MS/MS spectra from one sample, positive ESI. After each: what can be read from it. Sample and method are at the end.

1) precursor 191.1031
(130.0503 100.0) (C5H8NO3+ loss of C2H7NO)
(84.0446 71.5) (C4H6NO+)
(72.0811 70.5) (C4H10N+)
(156.0769 59.3)
(110.0715 42.0)
(73.0844 38.3)
(144.1023 33.1)
(119.0899 32.4)
(118.0865 23.9) (C5H12NO2+ loss of C2H3NO2)
(102.0551 23.6) (C4H8NO2+ loss of C3H7NO2)
(74.0603 21.6) (C3H8NO+)
(84.0809 19.7) (C5H10N+)
(148.0607 16.3) (C5H10NO4+ loss of C2H5N)
(172.0971 14.9)
(131.0536 14.5)
(70.0655 14.5) (C4H8N+)
(126.0917 14.2)
(146.0815 13.5) (C6H12NO3+ loss of CH3NO)
(86.0602 12.7) (C4H8NO+)
(144.1216 12.4)
(86.0966 11.2) (C5H12N+)
(145.0400 9.9)
(104.0707 9.7) (C4H10NO2+ loss of C3H5NO2)
(144.1387 9.5)
(101.0599 9.5) (C5H9O2+ loss of C2H6N2O2)
(88.0395 9.3) (C3H6NO2+)
(60.0449 9.2) (C2H6NO+)
(110.0239 8.8) (C5H4NO2+ loss of C2H11NO2)
(144.1136 8.1)
(130.0867 7.8) (C6H12NO2+ loss of CH3NO2)
(128.0709 7.7) (C6H10NO2+ loss of CH5NO2)
(85.0649 7.4) (C5H9O+)
(98.0966 7.4) (C6H12N+ loss of CH3NO4)
(55.0548 7.3) (C4H7+)
(60.0812 6.9) (C3H10N+)
(100.0758 6.9) (C5H10NO+ loss of C2H5NO3)
Assignment: Likely formula C7H14N2O4 ([M+H]+, ion C7H15N2O4+). Observed at 0.3 min.

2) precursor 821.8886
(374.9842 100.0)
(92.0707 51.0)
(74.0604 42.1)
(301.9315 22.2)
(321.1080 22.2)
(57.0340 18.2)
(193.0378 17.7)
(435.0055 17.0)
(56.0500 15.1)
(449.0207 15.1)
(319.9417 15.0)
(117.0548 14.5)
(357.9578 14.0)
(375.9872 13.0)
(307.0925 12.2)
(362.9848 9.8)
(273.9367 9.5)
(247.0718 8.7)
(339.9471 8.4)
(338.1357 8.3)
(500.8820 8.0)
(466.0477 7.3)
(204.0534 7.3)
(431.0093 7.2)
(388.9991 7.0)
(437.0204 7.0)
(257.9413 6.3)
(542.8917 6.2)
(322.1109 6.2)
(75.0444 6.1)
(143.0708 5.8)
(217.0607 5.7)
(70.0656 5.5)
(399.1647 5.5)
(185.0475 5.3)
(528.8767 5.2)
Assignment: Fragments with one fitting formula: 143.0708 C7H11O3+, 117.0548 C5H9O3+, 92.0707 C3H10NO2+, 75.0444 C3H7O2+, 74.0604 C3H8NO+, 70.0656 C4H8N+, 57.0340 C3H5O+, 56.0500 C3H6N+. Observed at 0.5 min.

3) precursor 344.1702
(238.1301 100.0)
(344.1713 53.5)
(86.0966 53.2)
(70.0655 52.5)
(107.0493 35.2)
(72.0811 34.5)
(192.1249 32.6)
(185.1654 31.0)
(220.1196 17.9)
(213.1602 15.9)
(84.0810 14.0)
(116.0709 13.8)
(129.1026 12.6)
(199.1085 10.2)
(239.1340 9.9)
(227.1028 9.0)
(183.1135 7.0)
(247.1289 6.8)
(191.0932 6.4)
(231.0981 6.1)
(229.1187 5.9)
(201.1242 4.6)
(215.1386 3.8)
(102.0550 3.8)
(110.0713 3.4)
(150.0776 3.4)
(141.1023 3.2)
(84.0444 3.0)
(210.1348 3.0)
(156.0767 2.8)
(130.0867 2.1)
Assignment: Fragments with one fitting formula: 129.1026 C6H13N2O+, 116.0709 C5H10NO2+, 107.0493 C7H7O+, 86.0966 C5H12N+, 84.0810 C5H10N+, 72.0811 C4H10N+, 70.0655 C4H8N+. Observed at 0.7 min.

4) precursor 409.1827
(225.1237 100.0) (C11H17N2O3+)
(126.0554 89.3) (C6H8NO2+)
(229.1186 85.7) (C10H17N2O4+)
(120.0811 78.1) (C8H10N+)
(271.1292 70.6) (C12H19N2O5+)
(183.1133 61.3) (C9H15N2O2+)
(70.0655 57.3) (C4H8N+)
(253.1184 49.9)
(72.0811 46.0) (C4H10N+)
(325.1397 38.6) (C15H21N2O6+ loss of CH8O4)
(84.0810 38.0) (C5H10N+)
(207.1133 35.8) (C11H15N2O2+)
(118.0865 30.9) (C5H12NO2+)
(86.0966 28.5) (C5H12N+)
(84.0446 26.8) (C4H6NO+)
(85.0288 21.5) (C4H5O2+)
(129.1028 20.9) (C6H13N2O+)
(116.0711 18.8) (C5H10NO2+)
(249.1242 17.7) (C13H17N2O3+)
(98.0603 16.9) (C5H8NO+)
(97.0288 16.0) (C5H5O2+)
(96.0447 15.7) (C5H6NO+)
(289.1402 15.6) (C12H21N2O6+)
(166.0729 14.9)
(247.1298 14.1) (C10H19N2O5+)
(144.0662 13.4) (C6H10NO3+)
(279.1350 12.7) (C14H19N2O4+)
(277.1190 12.6) (C14H17N2O4+)
(130.0870 12.6) (C6H12NO2+)
(357.2800 12.6)
(102.0553 12.5) (C4H8NO2+)
(88.0396 11.8) (C3H6NO2+)
(326.1436 11.8)
(373.1620 11.5) (C16H25N2O8+ loss of 2 H2O)
(81.0337 11.1) (C5H5O+)
(136.0761 10.5) (C8H10NO+)
Assignment: Likely formula C16H28N2O10 ([M+H]+, ion C16H29N2O10+). Observed at 0.8 min.

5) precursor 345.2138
(72.0811 100.0) (C4H10N+)
(118.0865 97.1) (C5H12NO2+)
(182.1293 83.9) (C9H16N3O+)
(183.1133 76.1) (C9H15N2O2+)
(327.2030 34.3) (C15H27N4O4+ loss of H2O)
(200.1400 33.6) (C9H18N3O2+)
(210.1241 30.0) (C10H16N3O2+)
(86.0966 27.4) (C5H12N+)
(70.0655 15.4) (C4H8N+)
(228.1345 14.2) (C10H18N3O3+)
(83.0605 13.9) (C4H7N2+)
(129.1026 13.0) (C6H13N2O+)
(84.0445 12.5) (C4H6NO+)
(211.1081 11.1) (C10H15N2O3+)
(84.0810 11.0) (C5H10N+)
(155.1181 10.3) (C8H15N2O+)
(238.1301 9.2)
(138.0918 8.7) (C8H12NO+)
(328.2064 8.2)
(101.0712 8.1) (C4H9N2O+)
(116.0709 8.0) (C5H10NO2+)
(129.0661 7.3) (C5H9N2O2+)
(216.0981 6.2) (C8H14N3O4+)
(185.1653 6.1) (C10H21N2O+)
(74.0603 5.3) (C3H8NO+)
(184.1165 5.1)
(119.0900 4.7)
(157.0972 4.6) (C7H13N2O2+)
(171.0766 4.4) (C7H11N2O3+)
(188.1035 4.3) (C7H14N3O3+)
(189.1240 4.2) (C8H17N2O3+)
(73.0845 4.2)
(186.1131 3.9)
(329.1823 3.7)
(201.1435 3.7)
(107.0494 3.5)
Assignment: [M+H]+ of C15H28N4O5; a weak lead is Gln-Val-Val, CC(C)C(NC(=O)C(NC(=O)C(N)CCC(N)=O)C(C)C)C(=O)O or something close to it. Observed at 0.8 min.
Structure candidates for C15H28N4O5 [M+H]+, most likely first: Gln-Val-Val, CC(C)C(NC(=O)C(NC(=O)C(N)CCC(N)=O)C(C)C)C(=O)O (0.39) | other (0.61)

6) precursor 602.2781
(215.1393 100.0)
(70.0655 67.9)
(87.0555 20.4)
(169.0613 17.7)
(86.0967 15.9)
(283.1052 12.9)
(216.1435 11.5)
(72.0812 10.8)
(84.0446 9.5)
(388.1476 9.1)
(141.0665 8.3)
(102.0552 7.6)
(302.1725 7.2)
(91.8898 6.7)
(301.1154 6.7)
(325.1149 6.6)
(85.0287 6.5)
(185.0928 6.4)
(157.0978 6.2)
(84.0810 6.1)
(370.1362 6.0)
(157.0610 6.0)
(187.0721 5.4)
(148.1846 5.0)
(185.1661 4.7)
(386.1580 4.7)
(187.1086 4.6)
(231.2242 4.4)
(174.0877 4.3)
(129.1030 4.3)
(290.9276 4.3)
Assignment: Fragments with one fitting formula: 169.0613 C7H9N2O3+, 157.0978 C7H13N2O2+, 157.0610 C6H9N2O3+, 141.0665 C6H9N2O2+, 102.0552 C4H8NO2+, 87.0555 C3H7N2O+, 86.0967 C5H12N+, 85.0287 C4H5O2+, 84.0810 C5H10N+, 84.0446 C4H6NO+, 72.0812 C4H10N+, 70.0655 C4H8N+. Candidate ion formulas, none certain: C24H40N7O11+ (score 0.09, explains 92%). Observed at 0.8 min.

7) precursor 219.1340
(86.0966 100.0) (C5H12N+)
(60.0449 93.0) (C2H6NO+)
(132.1023 78.4) (C6H14NO2+ loss of C3H5NO2)
(90.0550 71.6) (C3H8NO2+)
(74.0604 69.9) (C3H8NO+)
(173.1288 68.9) (C8H17N2O2+ loss of CH2O2)
(72.0811 57.6) (C4H10N+)
(120.0811 28.8) (C8H10N+ loss of CH9NO4)
(219.1342 26.4) (C9H19N2O4+ precursor)
(130.0503 23.4) (C5H8NO3+ loss of C4H11NO)
(184.0975 21.1) (C9H14NO3+ loss of H2O + NH3)
(202.1080 20.4) (C9H16NO4+ loss of NH3)
(175.1243 17.9)
(148.0612 17.2) (C5H10NO4+ loss of C4H9N)
(84.0445 15.5) (C4H6NO+)
(116.0343 15.1) (C4H6NO3+)
(91.8891 13.9)
(102.0550 12.9) (C4H8NO2+)
(158.0966 12.4)
(84.0809 12.2) (C5H10N+)
(172.9529 11.8)
(127.0393 11.4) (C6H7O3+ loss of C3H12N2O)
(110.0716 11.2)
(118.0864 11.1) (C5H12NO2+)
(56.0500 10.6) (C3H6N+)
(201.1242 10.6) (C9H17N2O3+ loss of H2O)
(85.0287 10.6) (C4H5O2+)
(94.0652 10.3) (C6H8N+)
(97.0286 10.0) (C5H5O2+)
(87.0554 9.9) (C3H7N2O+)
(91.0544 9.0) (C7H7+)
(87.0443 8.8) (C4H7O2+)
(71.0495 7.9) (C4H7O+)
(73.0845 6.8)
(69.0703 6.8) (C5H9+)
(70.0655 6.4) (C4H8N+)
Assignment: [M+H]+ of C9H18N2O4; a weak lead is Serylleucine, CC(C)CC(NC(=O)C(N)CO)C(=O)O or something close to it. Observed at 0.9 min.
Structure candidates for C9H18N2O4 [M+H]+, most likely first: Serylleucine, CC(C)CC(NC(=O)C(N)CO)C(=O)O (0.19) | Ser-Ile, CCC(C)C(NC(=O)C(N)CO)C(=O)O (0.19) | other (0.62)

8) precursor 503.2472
(86.0966 100.0) (C5H12N+)
(116.0710 58.4) (C5H10NO2+)
(115.0506 47.5) (C4H7N2O2+)
(70.0655 47.1) (C4H8N+)
(72.0811 34.6) (C4H10N+)
(229.1553 32.8) (C11H21N2O3+)
(315.1302 30.0) (C12H19N4O6+)
(102.0551 29.5) (C4H8NO2+)
(244.0936 26.4) (C9H14N3O5+)
(157.1341 26.2) (C8H17N2O+)
(201.0879 26.1)
(215.1397 22.9) (C10H19N2O3+)
(231.1705 20.2) (C11H23N2O3+)
(87.0557 19.7) (C3H7N2O+)
(185.1296 19.4) (C9H17N2O2+)
(84.0447 18.1) (C4H6NO+)
(84.0811 18.0) (C5H10N+)
(129.1028 16.5) (C6H13N2O+)
(143.0823 15.6) (C6H11N2O2+)
(130.0505 13.7) (C5H8NO3+)
(183.1136 13.4) (C9H15N2O2+)
(312.1559 13.1) (C14H22N3O5+)
(400.2204 12.8) (C17H30N5O6+)
(173.1291 12.3) (C8H17N2O2+)
(187.0722 11.9)
(132.1025 11.6) (C6H14NO2+)
(115.0870 11.4) (C5H11N2O+)
(130.0867 10.4) (C6H12NO2+)
(199.1083 9.5) (C9H15N2O3+)
(187.1083 9.5) (C8H15N2O3+)
(74.0605 9.3) (C3H8NO+)
(91.8902 8.9)
(189.1244 8.6) (C8H17N2O3+)
(87.1001 8.5)
(143.1186 8.5) (C7H15N2O+)
(269.1252 8.3) (C11H17N4O4+)
Assignment: Tentative composition C20H35N6O9+. Observed at 0.9 min.

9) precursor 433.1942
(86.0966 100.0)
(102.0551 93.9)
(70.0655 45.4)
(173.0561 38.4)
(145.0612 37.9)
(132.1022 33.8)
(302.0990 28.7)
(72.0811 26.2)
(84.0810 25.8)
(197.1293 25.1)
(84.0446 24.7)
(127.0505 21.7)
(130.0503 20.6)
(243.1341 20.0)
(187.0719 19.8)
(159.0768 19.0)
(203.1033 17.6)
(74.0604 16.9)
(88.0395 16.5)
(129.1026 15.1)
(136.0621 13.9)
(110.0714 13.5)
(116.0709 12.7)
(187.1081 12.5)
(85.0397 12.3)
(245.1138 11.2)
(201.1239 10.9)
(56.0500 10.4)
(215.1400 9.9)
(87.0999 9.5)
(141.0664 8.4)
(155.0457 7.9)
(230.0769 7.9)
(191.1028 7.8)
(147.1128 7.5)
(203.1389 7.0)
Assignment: Fragments with one fitting formula: 173.0561 C6H9N2O4+, 159.0768 C6H11N2O3+, 155.0457 C6H7N2O3+, 147.1128 C6H15N2O2+, 145.0612 C5H9N2O3+, 141.0664 C6H9N2O2+, 136.0621 C5H6N5+, 132.1022 C6H14NO2+, 130.0503 C5H8NO3+, 129.1026 C6H13N2O+, 127.0505 C5H7N2O2+, 116.0709 C5H10NO2+, 110.0714 C5H8N3+, 102.0551 C4H8NO2+, 88.0395 C3H6NO2+, 86.0966 C5H12N+, 85.0397 C3H5N2O+, 84.0810 C5H10N+, 84.0446 C4H6NO+, 74.0604 C3H8NO+, 72.0811 C4H10N+, 70.0655 C4H8N+, 56.0500 C3H6N+. Candidate ion formulas, none certain: C18H33N4O4S2+ (score 0.11, explains 100%). Observed at 1.0 min.

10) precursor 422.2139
(86.0966 100.0) (C5H12N+)
(242.1499 91.5) (C11H20N3O3+)
(197.1291 84.4) (C10H17N2O2+)
(239.1392 77.5) (C12H19N2O3+)
(126.0553 76.9) (C6H8NO2+)
(284.1608 73.1) (C13H22N3O4+)
(243.1342 71.3) (C11H19N2O4+)
(120.0811 51.9) (C8H10N+)
(302.1714 45.5) (C13H24N3O5+)
(221.1285 43.8) (C12H17N2O2+)
(85.0286 41.2) (C4H5O2+)
(84.0446 35.0) (C4H6NO+)
(128.1073 32.3) (C7H14NO+)
(130.0502 30.6) (C5H8NO3+)
(132.1022 29.7) (C6H14NO2+)
(148.0609 29.6) (C5H10NO4+)
(285.1447 29.2) (C13H21N2O5+)
(97.0285 27.5) (C5H5O2+)
(147.0770 27.0) (C5H11N2O3+)
(260.1612 26.3) (C11H22N3O4+)
(84.0809 26.2) (C5H10N+)
(267.1345 25.9)
(136.0762 25.2) (C8H10NO+)
(112.0507 24.4) (C4H6N3O+)
(321.1442 24.4) (C16H21N2O5+)
(98.0602 21.3) (C5H8NO+)
(70.0655 19.7) (C4H8N+)
(188.0713 18.8) (C11H10NO2+)
(153.0661 18.3) (C7H9N2O2+)
(249.1239 17.8)
(129.1027 16.4) (C6H13N2O+)
(143.0820 15.6) (C6H11N2O2+)
(72.0812 15.6) (C4H10N+)
(231.1130 15.4) (C13H15N2O2+)
(199.1445 15.4) (C10H19N2O2+)
(102.0552 14.6) (C4H8NO2+)
Assignment: Tentative composition C17H32N3O9+. Another ion of the same compound would help confirm this. Observed at 1.0 min.

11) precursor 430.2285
(203.1032 100.0)
(70.0655 98.6)
(173.0812 73.8) (C8H13O4+)
(86.0966 54.2)
(97.0286 50.2) (C5H5O2+)
(155.0705 48.7) (C8H11O3+)
(72.0811 44.6)
(201.1240 30.5)
(84.0810 28.2)
(111.0443 23.0) (C6H7O2+)
(81.0336 22.1) (C5H5O+)
(205.1071 21.6)
(129.1026 16.0)
(187.1083 15.3)
(113.0599 15.0) (C6H9O2+)
(141.0549 14.4) (C7H9O3+)
(71.0495 14.1) (C4H7O+)
(112.0507 13.2)
(110.0715 12.8)
(84.0446 12.7)
(116.0709 10.7)
(152.0569 9.9)
(99.0442 9.8) (C5H7O2+)
(174.0843 7.6)
(102.0552 7.5)
(187.0721 7.3)
(101.0714 7.0)
(132.1024 6.9)
(115.0393 6.4) (C5H7O3+)
(187.0967 6.1) (C9H15O4+)
(95.0492 6.1) (C6H7O+)
(204.1063 5.9)
(129.0660 5.9)
(171.1130 5.8)
(87.0555 5.7)
(85.0285 5.6) (C4H5O2+)
Assignment: Tentative composition C17H36NO11+. A better scan would help confirm this. Observed at 1.2 min.

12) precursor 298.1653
(153.0549 100.0) (C8H9O3+)
(87.0442 73.9) (C4H7O2+)
(298.1650 57.2) (C15H24NO5+ precursor)
(239.0916 50.8) (C12H15O5+ loss of C3H9N)
(70.0655 24.0) (C4H8N+)
(86.0966 15.9) (C5H12N+)
(84.0809 11.3) (C5H10N+)
(183.0518 8.9)
(240.0950 8.7)
(154.0582 8.3)
(141.1026 8.0)
(229.1549 7.1)
(120.0810 6.6) (C8H10N+)
(110.0714 6.4)
(130.0866 6.0) (C6H12NO2+)
(72.0810 5.3) (C4H10N+)
(89.0598 4.6) (C4H9O2+)
(169.0974 4.4)
(156.0771 4.3)
(88.0475 4.2)
(81.0700 4.1) (C6H9+)
(129.1026 4.1)
(74.0603 3.9)
(57.0704 3.2)
(280.1175 3.2)
(97.1013 3.1)
(69.0339 3.0)
(83.0856 2.8)
(55.0548 2.4)
(183.0343 2.3)
(155.0163 2.3)
(136.0762 2.2)
(171.1125 2.2)
(85.0842 2.2)
(113.0599 2.2)
(116.0709 2.2)
Assignment: Likely formula C15H24NO5 ([M]+, ion C15H24NO5+). Observed at 1.2 min.

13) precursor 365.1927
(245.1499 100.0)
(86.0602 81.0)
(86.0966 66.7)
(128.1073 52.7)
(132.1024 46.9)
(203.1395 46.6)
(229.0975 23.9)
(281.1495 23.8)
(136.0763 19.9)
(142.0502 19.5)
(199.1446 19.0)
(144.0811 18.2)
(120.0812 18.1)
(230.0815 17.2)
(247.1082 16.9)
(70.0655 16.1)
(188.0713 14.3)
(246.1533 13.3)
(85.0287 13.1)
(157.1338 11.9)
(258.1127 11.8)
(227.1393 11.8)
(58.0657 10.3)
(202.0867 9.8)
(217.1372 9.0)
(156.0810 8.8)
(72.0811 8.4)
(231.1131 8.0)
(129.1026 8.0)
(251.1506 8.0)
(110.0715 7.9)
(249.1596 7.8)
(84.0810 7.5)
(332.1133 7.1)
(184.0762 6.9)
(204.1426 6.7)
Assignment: Precursor loses C6H10O5 to 203.1395. Fragments with one fitting formula: 157.1338 C8H17N2O+, 156.0810 C11H10N+, 144.0811 C10H10N+, 142.0502 C6H8NO3+, 136.0763 C8H10NO+, 132.1024 C6H14NO2+, 129.1026 C6H13N2O+, 128.1073 C7H14NO+, 120.0812 C8H10N+, 110.0715 C5H8N3+, 86.0966 C5H12N+, 86.0602 C4H8NO+, 85.0287 C4H5O2+, 84.0810 C5H10N+, 72.0811 C4H10N+, 70.0655 C4H8N+, 58.0657 C3H8N+. Candidate ion formulas, none certain: C15H29N2O8+ (score 0.22, explains 88%). Observed at 1.3 min.

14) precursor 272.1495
(86.0967 100.0) (C5H12N+)
(72.0811 85.1) (C4H10N+)
(84.0810 59.7) (C5H10N+)
(129.1029 47.4)
(70.0656 40.2) (C4H8N+)
(100.0759 30.0) (C5H10NO+)
(123.0446 27.6) (C7H7O2+)
(95.0858 25.0) (C7H11+)
(134.0606 23.8) (C8H8NO+)
(248.9008 22.8)
(130.0871 22.0) (C6H12NO2+)
(152.0712 21.1) (C8H10NO2+)
(254.0483 18.4)
(109.1016 18.4) (C8H13+)
(136.0765 18.3) (C8H10NO+)
(55.0549 17.0) (C4H7+)
(69.0703 16.8) (C5H9+)
(115.0872 16.1)
(84.9600 15.0)
(116.0712 14.9) (C5H10NO2+)
(256.0979 13.4)
(66.9860 10.6)
(50.9823 9.8)
Assignment: Tentative composition C13H22NO5+. Observed at 1.4 min.

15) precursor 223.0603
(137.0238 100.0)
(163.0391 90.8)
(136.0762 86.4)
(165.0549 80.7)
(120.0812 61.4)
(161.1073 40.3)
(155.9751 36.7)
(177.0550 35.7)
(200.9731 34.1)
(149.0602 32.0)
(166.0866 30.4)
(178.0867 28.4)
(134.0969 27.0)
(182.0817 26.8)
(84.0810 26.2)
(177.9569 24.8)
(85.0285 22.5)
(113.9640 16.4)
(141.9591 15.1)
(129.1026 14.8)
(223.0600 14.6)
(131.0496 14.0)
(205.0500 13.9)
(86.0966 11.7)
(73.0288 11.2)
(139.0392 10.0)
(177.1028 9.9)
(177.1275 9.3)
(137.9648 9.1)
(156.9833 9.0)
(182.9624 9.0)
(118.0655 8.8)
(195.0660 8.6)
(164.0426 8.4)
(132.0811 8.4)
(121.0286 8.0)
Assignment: Precursor loses H2O to 205.0500, CH2O2 to 177.0550, C2H4O2 to 163.0391, C2H2O3 to 149.0602. Fragments with one fitting formula: 139.0392 C7H7O3+, 118.0655 C8H8N+, 85.0285 C4H5O2+, 73.0288 C3H5O2+. Observed at 1.4 min.

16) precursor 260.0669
(260.0668 100.0) (C12H10N3O4+ precursor)
(232.0719 86.0) (C11H10N3O3+ loss of CO)
(86.0966 44.9)
(130.0656 41.5) (C9H8N+)
(188.0709 32.1) (C11H10NO2+ loss of CN2O2)
(214.0616 28.3) (C11H8N3O2+ loss of CH2O2)
(84.0809 19.1)
(132.1024 18.7)
(129.1027 16.8)
(84.0446 15.5) (C4H6NO+)
(121.0652 14.8)
(197.1292 14.7)
(243.1341 14.3)
(70.0655 13.3)
(233.0753 11.0)
(129.0661 10.9)
(146.0607 10.1) (C9H8NO+)
(120.0810 9.9)
(142.0325 9.8)
(207.1020 8.6)
(144.0811 7.6) (C10H10N+)
(85.0286 7.4) (C4H5O2+)
(147.0811 7.4)
(72.0812 7.0)
(242.1503 6.8)
(130.0502 6.7)
(56.0500 6.5)
(242.0554 5.9)
(102.0551 5.9)
(132.0811 5.4) (C9H10N+)
(101.0712 5.2)
(130.0869 4.9)
(160.0757 4.9) (C10H10NO+ loss of C2N2O3)
(69.0703 4.8)
(147.1132 4.3)
(121.1018 4.1)
Assignment: Likely formula C12H9N3O4 ([M+H]+, ion C12H10N3O4+). Observed at 1.5 min.

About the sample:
Source: Homo sapiens
Instrument: Q Exactive
Preparation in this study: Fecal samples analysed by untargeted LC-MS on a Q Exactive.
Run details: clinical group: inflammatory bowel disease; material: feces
Project: IBD Stool Samples Metabolomics
Repository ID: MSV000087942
